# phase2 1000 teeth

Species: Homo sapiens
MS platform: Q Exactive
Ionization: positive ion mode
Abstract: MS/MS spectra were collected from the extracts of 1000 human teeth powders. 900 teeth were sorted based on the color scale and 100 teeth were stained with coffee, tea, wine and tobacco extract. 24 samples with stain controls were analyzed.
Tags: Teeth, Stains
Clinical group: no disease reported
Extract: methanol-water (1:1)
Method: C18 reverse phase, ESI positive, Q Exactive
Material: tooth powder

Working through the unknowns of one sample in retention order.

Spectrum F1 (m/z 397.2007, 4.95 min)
83.0493 / 248 = C5H7O+;
91.0543 / 21;
95.0492 / 27;
101.0598 / 82 = C5H9O2+;
107.0492 / 263 = C7H7O+;
119.0857 / 904 = C9H11+;
127.0755 / 54 = C7H11O2+;
133.0649 / 282 = C9H9O+;
149.0599 / 222 = C9H9O2+;
159.0809 / 24;
161.0810 / 31;
163.1119 / 363 = C11H15O+;
175.0967 / 1000 = C8H15O4+;
217.1073 / 27;
267.1227 / 290 = C14H19O5+ loss of C10H10;
323.1487 / 289;
323.1855 / 133;
379.2120 / 138
Result: Ion formula C24H29O5+; adduct and structure open. A better scan would help confirm this.
Possible structures for C24H30O6 [M+H-H2O]+ (probability): Dimethyldibenzylidene sorbitol, Cc1ccc(C2OC3COC(c4ccc(C)c(C)c4)OC3C(C(O)CO)O2)cc1C (17%); Cc1ccc(C)c(C2OC3COC(c4cc(C)ccc4C)OC3C(C(O)CO)O2)c1 (6%); none of these (77%)

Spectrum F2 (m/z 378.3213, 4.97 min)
81.0701 / 25;
95.0860 / 23;
96.0449 / 34;
121.1011 / 24;
145.1225 / 1000 = C8H17O2+;
162.1004 / 24;
286.7670 / 23;
324.2908 / 28
Result: Best ion formula, uncertain: C20H44NO5+.

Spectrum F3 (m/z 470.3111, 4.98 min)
83.0493 / 111 = C5H7O+;
101.0598 / 39;
107.0492 / 89 = C7H7O+;
127.0754 / 27;
149.0599 / 90 = C9H9O2+;
163.1119 / 133 = C11H15O+;
175.0967 / 1000 = C8H15O4+;
219.1747 / 175 = C15H23O+;
267.1227 / 323 = C14H19O5+;
323.1493 / 575;
323.1861 / 177 = C18H27O5+ loss of C7H17NO2;
341.1600 / 112 = C17H25O7+ loss of C8H19N;
379.2117 / 318;
397.2221 / 21
Result: Ion C25H44NO7+, likely [M+NH4]+ of C25H40O7; structure open.
Possible structures for C25H40O7 [M+NH4]+ (probability): CCC(=O)OCC(CO)(CO)COC(=O)CCc1cc(C(C)(C)C)c(O)c(C(C)(C)C)c1 (in silico) (20%); none of these (80%)

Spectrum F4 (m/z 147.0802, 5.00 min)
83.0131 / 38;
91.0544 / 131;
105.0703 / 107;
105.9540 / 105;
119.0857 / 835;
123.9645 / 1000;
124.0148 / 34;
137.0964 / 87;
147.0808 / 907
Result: Ion formula C10H11O+; adduct and structure open.

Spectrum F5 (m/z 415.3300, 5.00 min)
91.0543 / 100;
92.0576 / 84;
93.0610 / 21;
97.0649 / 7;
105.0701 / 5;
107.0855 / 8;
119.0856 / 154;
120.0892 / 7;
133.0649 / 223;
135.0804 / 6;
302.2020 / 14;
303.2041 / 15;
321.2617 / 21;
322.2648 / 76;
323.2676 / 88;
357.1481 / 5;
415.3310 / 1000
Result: Low-mass fragments fit 119.0856 C9H11+, 91.0543 C7H7+. Often a marker: 91.0543 (benzyl or tropylium); isomers are possible. No confident formula. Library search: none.

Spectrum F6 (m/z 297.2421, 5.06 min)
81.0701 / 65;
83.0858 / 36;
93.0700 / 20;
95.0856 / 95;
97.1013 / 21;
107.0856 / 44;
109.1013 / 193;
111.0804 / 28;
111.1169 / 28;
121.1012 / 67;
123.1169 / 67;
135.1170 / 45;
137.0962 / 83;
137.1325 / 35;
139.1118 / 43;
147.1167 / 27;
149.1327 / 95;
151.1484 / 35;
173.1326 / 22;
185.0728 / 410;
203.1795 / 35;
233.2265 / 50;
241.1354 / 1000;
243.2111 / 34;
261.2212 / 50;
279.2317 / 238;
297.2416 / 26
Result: Ion C18H33O3+, likely [M+H]+ of C18H32O3; structure open. Some main peaks are unassigned, so the spectrum may be mixed.

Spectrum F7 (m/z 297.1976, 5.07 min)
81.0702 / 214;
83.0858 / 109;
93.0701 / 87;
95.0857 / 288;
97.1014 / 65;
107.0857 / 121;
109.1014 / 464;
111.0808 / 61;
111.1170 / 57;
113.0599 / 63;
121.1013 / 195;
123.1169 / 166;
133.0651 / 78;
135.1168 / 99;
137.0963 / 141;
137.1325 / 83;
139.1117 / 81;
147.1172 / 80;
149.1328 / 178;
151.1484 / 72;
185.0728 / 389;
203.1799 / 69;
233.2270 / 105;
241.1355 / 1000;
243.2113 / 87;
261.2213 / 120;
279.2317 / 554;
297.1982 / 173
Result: Precursor loses HCl to 261.2213, C4H8 to 241.1355. Low-mass fragments fit 151.1484 C11H19+, 149.1328 C11H17+, 147.1172 C11H15+, 139.1117 C9H15O+, 137.1325 C10H17+, 137.0963 C9H13O+, 135.1168 C10H15+, 123.1169 C9H15+, 121.1013 C9H13+, 111.1170 C8H15+, 111.0808 C7H11O+, 109.1014 C8H13+, 107.0857 C8H11+, 97.1014 C7H13+, 95.0857 C7H11+, 93.0701 C7H9+, 83.0858 C6H11+, 81.0702 C6H9+. No confident formula. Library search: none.

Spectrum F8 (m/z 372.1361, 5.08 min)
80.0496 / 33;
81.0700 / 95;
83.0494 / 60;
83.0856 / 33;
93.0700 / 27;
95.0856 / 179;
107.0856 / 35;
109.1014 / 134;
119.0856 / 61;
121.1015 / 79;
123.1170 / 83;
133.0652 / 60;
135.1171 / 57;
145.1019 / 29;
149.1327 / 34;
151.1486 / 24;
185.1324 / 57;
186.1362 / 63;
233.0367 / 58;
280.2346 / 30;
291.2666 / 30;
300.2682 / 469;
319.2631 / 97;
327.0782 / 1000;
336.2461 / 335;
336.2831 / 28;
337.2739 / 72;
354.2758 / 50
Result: Precursor loses C2H7N to 327.0782. Low-mass fragments fit 135.1171 C10H15+, 123.1170 C9H15+, 121.1015 C9H13+, 119.0856 C9H11+, 109.1014 C8H13+, 95.0856 C7H11+, 83.0494 C5H7O+, 81.0700 C6H9+. No confident formula. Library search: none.
